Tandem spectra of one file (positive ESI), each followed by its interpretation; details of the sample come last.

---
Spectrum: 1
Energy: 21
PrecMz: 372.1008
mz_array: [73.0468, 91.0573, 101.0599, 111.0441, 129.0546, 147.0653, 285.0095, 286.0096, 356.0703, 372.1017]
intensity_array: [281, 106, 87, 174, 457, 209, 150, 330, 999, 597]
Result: No confident formula. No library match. The spectrum may be mixed. Observed at 372 s.

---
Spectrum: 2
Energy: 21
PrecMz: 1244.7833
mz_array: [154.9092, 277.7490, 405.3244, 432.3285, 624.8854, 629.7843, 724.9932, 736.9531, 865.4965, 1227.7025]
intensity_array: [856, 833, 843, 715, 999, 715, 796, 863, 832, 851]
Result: Composition C60H114N3O23+; not identified further. This ion alone may not settle the call. Much of the strong signal is not assigned to this ion. Observed at 374 s.

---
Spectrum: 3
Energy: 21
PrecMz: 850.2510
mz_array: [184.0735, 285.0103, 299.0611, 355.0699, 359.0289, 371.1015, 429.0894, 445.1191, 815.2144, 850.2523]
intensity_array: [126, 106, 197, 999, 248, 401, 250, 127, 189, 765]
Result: Reads as siloxane background ion. (p = 0.95). Observed at 375 s.

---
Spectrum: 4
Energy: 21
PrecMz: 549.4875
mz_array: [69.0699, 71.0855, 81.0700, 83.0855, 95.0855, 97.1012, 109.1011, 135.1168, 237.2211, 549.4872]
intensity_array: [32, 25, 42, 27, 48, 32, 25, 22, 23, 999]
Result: Ion C35H65O4+, likely [M+H-H2O]+ of C35H66O5; structure open. Likely class: Glycerolipids. (p = 0.88). Observed at 375 s.
Peak formulas, by exact mass: 69.0699 C5H9+; 71.0855 C5H11+; 81.0700 C6H9+; 83.0855 C6H11+; 95.0855 C7H11+; 97.1012 C7H13+; 109.1011 C8H13+; 135.1168 C10H15+; 237.2211 C16H29O+; 549.4872 C35H65O4+ (precursor)

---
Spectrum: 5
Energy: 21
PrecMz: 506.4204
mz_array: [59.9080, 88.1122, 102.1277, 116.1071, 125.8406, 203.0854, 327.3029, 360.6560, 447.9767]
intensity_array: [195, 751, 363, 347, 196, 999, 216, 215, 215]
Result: Ranked ion formulas (unconfirmed): C31H56NO4+, score 0.77. Assuming C31H56NO4+: peaks explained: 116.1071 C6H14NO+, 102.1277 C6H16N+, 88.1122 C5H14N+. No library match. The spectrum may be mixed. Observed at 379 s.

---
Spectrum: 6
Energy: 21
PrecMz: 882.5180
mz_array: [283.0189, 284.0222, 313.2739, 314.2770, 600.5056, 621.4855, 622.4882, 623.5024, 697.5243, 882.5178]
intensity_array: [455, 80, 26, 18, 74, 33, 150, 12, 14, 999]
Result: Likely the lipid PI 36:4 (C45H79O13P, [M+Na]+). What was isolated is the M+1 isotope of that ion. (p = 0.90). Observed at 382 s.

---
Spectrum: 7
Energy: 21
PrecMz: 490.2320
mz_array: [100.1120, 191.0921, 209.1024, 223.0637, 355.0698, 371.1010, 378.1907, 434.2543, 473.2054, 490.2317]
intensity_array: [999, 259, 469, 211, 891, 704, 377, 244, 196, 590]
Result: Neutral losses: NH3 to 473.2054. No confident formula. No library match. Observed at 382 s.

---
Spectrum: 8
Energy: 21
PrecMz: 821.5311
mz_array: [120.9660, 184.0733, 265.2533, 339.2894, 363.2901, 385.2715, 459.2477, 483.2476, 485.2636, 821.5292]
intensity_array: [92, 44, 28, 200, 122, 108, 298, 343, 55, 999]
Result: Best ion formula, uncertain: C44H79NaO10P+. Observed at 384 s.
Peak formulas, by exact mass: 184.0733 C9H12O4+•; 265.2533 C18H33O+; 339.2894 C21H39O3+; 363.2901 C23H39O3+; 459.2477 C21H41NaO7P+; 483.2476 C23H41NaO7P+; 485.2636 C23H43NaO7P+; 821.5292 C44H79NaO10P+ (precursor)

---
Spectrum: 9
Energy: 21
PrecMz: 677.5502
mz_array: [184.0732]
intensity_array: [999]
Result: Best ion formula, uncertain: C37H76N2O6P+. What was isolated is the M+2 isotope of that ion. (p = 0.53). Observed at 385 s.

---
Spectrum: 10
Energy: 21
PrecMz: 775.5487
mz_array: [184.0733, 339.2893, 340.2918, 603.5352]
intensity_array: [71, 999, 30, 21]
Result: Ion C42H80O10P+, likely [M+H]+ of C42H79O10P; structure open. Likely class: Glycerophospholipids. (p = 0.82). Observed at 387 s.
Peak formulas, by exact mass: 339.2893 C21H39O3+

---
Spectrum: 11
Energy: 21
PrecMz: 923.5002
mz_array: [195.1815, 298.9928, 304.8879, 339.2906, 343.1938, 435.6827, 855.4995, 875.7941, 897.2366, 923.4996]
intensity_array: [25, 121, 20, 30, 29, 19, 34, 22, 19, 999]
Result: Best ion formula, uncertain: C45H82KNaO13P+. This ion alone may not settle the call. Observed at 388 s.

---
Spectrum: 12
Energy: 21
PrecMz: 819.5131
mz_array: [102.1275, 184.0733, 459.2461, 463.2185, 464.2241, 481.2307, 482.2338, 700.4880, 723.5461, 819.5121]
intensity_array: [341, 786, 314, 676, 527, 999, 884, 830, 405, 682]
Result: No confident formula. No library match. Observed at 390 s.

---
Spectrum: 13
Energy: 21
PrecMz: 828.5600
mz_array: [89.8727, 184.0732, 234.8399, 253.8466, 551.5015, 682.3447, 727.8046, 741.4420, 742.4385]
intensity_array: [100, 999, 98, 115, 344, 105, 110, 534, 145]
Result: Best ion formula, uncertain: C41H83NO13P+. Observed at 391 s.

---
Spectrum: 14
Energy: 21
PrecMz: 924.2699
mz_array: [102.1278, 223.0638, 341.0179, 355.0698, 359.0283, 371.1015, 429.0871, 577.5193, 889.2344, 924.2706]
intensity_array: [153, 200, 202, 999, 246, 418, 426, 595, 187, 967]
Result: Reads as siloxane background ion. (p = 0.95). Observed at 394 s.

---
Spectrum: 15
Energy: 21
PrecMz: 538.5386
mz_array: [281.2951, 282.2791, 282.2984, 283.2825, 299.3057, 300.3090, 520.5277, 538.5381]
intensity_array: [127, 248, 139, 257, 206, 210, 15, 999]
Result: Composition C34H69N2O2+; not identified further. What was isolated is the M+1 isotope of that ion. Observed at 399 s.

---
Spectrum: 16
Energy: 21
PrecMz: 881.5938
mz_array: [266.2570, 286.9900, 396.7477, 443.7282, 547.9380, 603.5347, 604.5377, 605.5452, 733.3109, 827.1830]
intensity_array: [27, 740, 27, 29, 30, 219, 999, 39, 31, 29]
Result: Best ion formula, uncertain: C45H87NO13P+. What was isolated is the M+1 isotope of that ion. Observed at 400 s.

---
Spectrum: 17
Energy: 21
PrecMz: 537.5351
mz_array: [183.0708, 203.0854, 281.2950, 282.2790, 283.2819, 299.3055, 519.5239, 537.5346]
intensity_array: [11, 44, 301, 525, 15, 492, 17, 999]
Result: Tentatively N-[2-(hexadecanoylamino)ethyl]hexadecanamide, CCCCCCCCCCCCCCCC(=O)NCCNC(=O)CCCCCCCCCCCCCCC or a related isomer (C34H68N2O2, [M+H]+). Likely class: Fatty Acyls. (p = 0.50). Observed at 408 s.
Peak formulas, by exact mass: 281.2950 C18H37N2+; 282.2790 C18H36NO+; 299.3055 C18H39N2O+; 537.5346 C34H69N2O2+ (precursor)
Structure candidates for C34H68N2O2 [M+H]+, most likely first: N-[2-(hexadecanoylamino)ethyl]hexadecanamide, CCCCCCCCCCCCCCCC(=O)NCCNC(=O)CCCCCCCCCCCCCCC, p=0.39; something else, p=0.61

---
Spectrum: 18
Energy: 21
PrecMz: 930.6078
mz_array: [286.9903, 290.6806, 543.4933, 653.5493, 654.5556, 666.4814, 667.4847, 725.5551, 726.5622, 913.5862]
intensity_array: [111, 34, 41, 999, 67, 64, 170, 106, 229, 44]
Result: Best ion formula, uncertain: C49H89NO13P+. (p = 0.80). Observed at 409 s.
Peak formulas, by exact mass: 286.9903 C9H5NO10+•; 725.5551 C42H77O9+; 726.5622 C38H81NO9P+

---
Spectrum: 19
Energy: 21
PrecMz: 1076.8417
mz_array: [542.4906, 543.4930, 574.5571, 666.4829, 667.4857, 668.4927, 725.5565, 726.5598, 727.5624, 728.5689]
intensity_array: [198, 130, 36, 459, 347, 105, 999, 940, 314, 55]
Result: Reads as multiply charged ion. This ion alone may not settle the call. (p = 0.90) The spectrum may be mixed. Observed at 411 s.

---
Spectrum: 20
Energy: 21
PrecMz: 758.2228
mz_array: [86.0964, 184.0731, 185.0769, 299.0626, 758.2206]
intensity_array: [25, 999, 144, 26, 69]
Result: Reads as siloxane background ion. This scan alone may not settle the call. (p = 0.93) The spectrum may be mixed. Observed at 413 s.

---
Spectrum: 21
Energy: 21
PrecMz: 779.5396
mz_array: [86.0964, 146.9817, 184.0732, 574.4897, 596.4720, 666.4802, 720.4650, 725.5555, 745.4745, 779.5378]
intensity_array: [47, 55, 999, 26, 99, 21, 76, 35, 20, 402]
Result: Likely the lipid PC 36:6 (C44H76NO8P, [M+H]+). What was isolated is the M+1 isotope of that ion. (p = 0.75). Observed at 414 s.

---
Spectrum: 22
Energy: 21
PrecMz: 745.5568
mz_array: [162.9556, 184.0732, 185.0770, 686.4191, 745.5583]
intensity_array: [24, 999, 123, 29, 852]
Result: Best ion formula, uncertain: C41H79NO8P+. Observed at 414 s.

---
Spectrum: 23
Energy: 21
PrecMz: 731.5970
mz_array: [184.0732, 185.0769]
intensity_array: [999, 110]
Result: A weak lead: SM 36:2;O2, C41H81N2O6P, [M+H]+. What was isolated is the M+2 isotope of that ion. (p = 0.59) The spectrum may be mixed. Observed at 418 s.

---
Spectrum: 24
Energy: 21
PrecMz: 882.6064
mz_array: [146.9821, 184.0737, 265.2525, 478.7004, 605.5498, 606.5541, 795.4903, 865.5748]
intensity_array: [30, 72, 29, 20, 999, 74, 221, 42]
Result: Ion C45H89NO13P+, likely [M+NH4]+ of C45H85O13P; structure open. Likely class: Glycerophospholipids. (p = 0.82). Observed at 422 s.
Peak formulas, by exact mass: 184.0737 C5H15NO4P+; 605.5498 C39H73O4+

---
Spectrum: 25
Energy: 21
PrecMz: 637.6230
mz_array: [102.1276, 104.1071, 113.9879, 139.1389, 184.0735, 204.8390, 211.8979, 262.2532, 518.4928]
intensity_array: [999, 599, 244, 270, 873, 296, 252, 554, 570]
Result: No confident formula. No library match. Observed at 423 s.

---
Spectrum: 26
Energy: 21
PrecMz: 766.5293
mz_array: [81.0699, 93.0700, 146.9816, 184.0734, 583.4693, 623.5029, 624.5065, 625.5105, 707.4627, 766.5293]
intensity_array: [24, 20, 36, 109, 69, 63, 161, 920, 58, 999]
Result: Best ion formula, uncertain: C43H75NO8P+. What was isolated is the M+2 isotope of that ion. (p = 0.77). Observed at 426 s.

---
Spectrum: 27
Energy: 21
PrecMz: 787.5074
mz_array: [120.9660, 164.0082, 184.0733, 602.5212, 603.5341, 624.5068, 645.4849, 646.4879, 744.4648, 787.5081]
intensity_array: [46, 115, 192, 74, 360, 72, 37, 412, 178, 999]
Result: Composition C43H74NNaO8P+; not identified further. Likely class: Glycerophospholipids. What was isolated is the M+1 isotope of that ion. (p = 0.96). Observed at 427 s.

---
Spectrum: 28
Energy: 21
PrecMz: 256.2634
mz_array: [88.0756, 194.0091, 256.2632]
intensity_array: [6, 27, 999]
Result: Composition C16H34NO+; not identified further. Possibly formed in the source. Observed at 429 s.

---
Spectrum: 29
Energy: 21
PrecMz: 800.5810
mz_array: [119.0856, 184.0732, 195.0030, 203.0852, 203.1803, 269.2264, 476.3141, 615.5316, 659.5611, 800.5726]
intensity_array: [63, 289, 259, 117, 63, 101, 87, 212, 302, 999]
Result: Neutral losses: C2H8NO4P to 659.5611. No confident formula. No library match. Observed at 429 s.

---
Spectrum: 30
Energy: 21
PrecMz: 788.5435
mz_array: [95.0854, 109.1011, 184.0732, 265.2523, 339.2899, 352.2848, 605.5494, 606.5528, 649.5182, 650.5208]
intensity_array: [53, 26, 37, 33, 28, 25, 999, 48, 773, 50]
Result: Best ion formula, uncertain: C42H79NO10P+. Likely class: Glycerophospholipids. (p = 0.83). Observed at 430 s.
Peak formulas, by exact mass: 95.0854 C7H11+; 605.5494 C39H73O4+; 649.5182 C36H74O7P+

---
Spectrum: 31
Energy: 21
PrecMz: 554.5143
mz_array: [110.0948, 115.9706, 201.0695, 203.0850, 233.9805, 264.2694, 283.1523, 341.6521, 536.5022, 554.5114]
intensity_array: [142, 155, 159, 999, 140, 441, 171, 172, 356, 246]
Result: Ion C34H68NO4+, likely [M+H]+ of C34H67NO4; structure open. Observed at 430 s.

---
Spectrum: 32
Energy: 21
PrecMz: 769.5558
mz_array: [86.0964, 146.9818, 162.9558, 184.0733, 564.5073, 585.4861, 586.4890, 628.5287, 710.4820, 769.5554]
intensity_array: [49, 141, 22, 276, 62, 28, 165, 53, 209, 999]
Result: Best ion formula, uncertain: C41H80NNaO8P+. What was isolated is the M+1 isotope of that ion. (p = 0.62). Observed at 439 s.

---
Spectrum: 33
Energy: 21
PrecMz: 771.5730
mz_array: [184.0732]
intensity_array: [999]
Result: Best ion formula, uncertain: C43H81NO8P+. Observed at 441 s.

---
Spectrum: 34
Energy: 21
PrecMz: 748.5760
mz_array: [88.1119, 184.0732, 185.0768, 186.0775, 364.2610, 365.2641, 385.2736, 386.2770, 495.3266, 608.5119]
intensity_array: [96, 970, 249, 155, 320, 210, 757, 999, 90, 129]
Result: Best ion formula, uncertain: C41H81NO8P+. What was isolated is the M+2 isotope of that ion. (p = 0.79) The spectrum may be mixed. Observed at 441 s.

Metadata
Organism: Homo sapiens; human cytomegalovirus
Acquired on: Thermo Orbitrap Exploris 240
Sample metadata: dose: 100 ug/mL; material: cultured primary fibroblast cells; method: positive mode, reversed phase C18; strain: primary human foreskin fibroblasts (HFF); treatment: HCMV infection with phosphonoacetic acid; time: 72 hours post infection
Data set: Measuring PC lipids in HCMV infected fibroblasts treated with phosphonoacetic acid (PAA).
